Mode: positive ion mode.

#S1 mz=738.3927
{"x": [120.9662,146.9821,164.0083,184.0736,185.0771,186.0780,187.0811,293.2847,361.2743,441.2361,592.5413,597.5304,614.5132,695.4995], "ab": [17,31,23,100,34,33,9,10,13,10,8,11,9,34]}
Unknown. It comes off at 59.2 min.

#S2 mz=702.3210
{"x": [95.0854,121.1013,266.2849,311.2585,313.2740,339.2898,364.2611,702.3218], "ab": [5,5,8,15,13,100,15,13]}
Candidate ion formulas, none certain: C29H52NO18+ (100% of fragment height). It comes off at 59.2 min.

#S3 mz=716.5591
{"x": [339.3757,364.3313,378.3375,392.3699,698.7244], "ab": [27,6,100,14,15], "label": ["","","C24H44NO2+","",""]}
Ion C40H79NO7P+, likely [M+H]+ of C40H78NO7P; structure open. Class: Glycerophospholipids. This scan alone may not settle the call. Confidence 0.93. It comes off at 59.8 min.

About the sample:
Organism or sample type: Homo sapiens
Instrument: LTQ Orbitrap Velos
Study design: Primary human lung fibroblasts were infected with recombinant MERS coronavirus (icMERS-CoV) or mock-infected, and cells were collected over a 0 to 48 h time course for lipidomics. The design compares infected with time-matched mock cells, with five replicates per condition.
Sample metadata: material: primary lung fibroblasts; treatment: mock infection (no virus); time: 36 h; method: lipidomics LC-MS/MS, positive mode, HSS T3, LTQ Orbitrap Velos
Project: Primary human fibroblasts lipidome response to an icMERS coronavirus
